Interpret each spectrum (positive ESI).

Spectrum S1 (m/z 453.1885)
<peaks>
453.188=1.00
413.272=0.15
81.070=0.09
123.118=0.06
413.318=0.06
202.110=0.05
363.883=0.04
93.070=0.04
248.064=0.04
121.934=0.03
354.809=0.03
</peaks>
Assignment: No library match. No formula scored well. By mass alone: 93.070 C7H9+, 81.070 C6H9+. Observed at 235 s.

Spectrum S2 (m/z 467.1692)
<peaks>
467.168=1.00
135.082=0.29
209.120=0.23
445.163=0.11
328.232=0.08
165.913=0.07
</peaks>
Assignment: The ion is C24H28NaO8+. Another ion of the same compound would help confirm this. Observed at 236 s.

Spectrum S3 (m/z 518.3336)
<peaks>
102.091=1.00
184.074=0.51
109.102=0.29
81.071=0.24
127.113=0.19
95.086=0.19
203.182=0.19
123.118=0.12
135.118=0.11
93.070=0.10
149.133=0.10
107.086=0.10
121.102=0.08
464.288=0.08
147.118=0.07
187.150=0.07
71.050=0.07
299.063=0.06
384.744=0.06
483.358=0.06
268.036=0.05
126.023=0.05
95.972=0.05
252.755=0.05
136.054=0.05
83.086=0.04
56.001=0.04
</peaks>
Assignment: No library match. No formula scored well. By mass alone: 149.133 C11H17+, 147.118 C11H15+, 135.118 C10H15+, 123.118 C9H15+, 121.102 C9H13+, 107.086 C8H11+, 95.086 C7H11+, 93.070 C7H9+, 81.071 C6H9+, 71.050 C4H7O+. Observed at 241 s.

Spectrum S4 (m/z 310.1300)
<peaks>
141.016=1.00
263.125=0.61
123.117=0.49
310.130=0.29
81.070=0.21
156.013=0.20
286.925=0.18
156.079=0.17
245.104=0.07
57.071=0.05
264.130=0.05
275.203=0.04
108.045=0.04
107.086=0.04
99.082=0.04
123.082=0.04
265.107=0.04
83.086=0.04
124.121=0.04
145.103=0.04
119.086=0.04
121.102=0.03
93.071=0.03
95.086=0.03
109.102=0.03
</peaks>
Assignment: Best ion formula, uncertain: C15H20NO6+. This spectrum alone may not be enough to confirm it. Much of the strong signal is not assigned to this ion. Observed at 242 s.

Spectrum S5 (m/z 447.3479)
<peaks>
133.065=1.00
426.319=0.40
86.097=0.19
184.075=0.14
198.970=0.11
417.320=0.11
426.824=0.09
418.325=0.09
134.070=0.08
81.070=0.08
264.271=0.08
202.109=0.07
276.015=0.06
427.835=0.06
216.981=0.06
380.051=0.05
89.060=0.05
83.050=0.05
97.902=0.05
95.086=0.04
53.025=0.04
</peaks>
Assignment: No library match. No formula scored well. By mass alone: 89.060 C4H9O2+, 86.097 C5H12N+, 81.070 C6H9+. Observed at 244 s.

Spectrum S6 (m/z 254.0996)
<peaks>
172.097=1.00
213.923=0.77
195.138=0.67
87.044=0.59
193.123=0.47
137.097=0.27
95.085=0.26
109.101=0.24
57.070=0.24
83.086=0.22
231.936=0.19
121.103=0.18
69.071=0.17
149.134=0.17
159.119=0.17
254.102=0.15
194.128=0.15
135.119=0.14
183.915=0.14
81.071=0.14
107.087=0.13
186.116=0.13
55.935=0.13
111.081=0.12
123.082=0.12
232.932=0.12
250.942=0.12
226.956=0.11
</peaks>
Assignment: [M+Na]+ of C10H17NO5; best candidate, uncertain: 2-[acetyl(2-acetyloxyethyl)amino]ethyl acetate, CC(=O)OCCN(CCOC(C)=O)C(C)=O. Observed at 255 s.

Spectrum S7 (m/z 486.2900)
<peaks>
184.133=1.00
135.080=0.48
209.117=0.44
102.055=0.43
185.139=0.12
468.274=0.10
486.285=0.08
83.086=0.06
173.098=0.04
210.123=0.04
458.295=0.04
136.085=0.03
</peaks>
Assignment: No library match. Ranked ion formulas (unconfirmed): C25H44NO6S+ 0.14. By mass alone: 102.055 C4H8NO2+, 83.086 C6H11+. Observed at 266 s.

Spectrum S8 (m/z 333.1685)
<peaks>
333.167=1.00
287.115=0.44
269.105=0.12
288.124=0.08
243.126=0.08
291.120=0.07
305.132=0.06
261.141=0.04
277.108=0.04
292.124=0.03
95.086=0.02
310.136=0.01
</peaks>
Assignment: Best ion formula, uncertain: C17H26NaO5+. Another ion of the same compound would help confirm this. Observed at 268 s.

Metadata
Organism: Homo sapiens
MS platform: Q Exactive
Preparation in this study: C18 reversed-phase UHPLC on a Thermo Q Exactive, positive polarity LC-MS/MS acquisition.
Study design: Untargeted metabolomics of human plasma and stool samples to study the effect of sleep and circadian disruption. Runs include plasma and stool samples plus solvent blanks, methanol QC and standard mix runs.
Material: blood plasma
Method: C18 RP-UHPLC, positive mode, Q Exactive
Data set: ONR HumanStudy
Keywords: Sleep
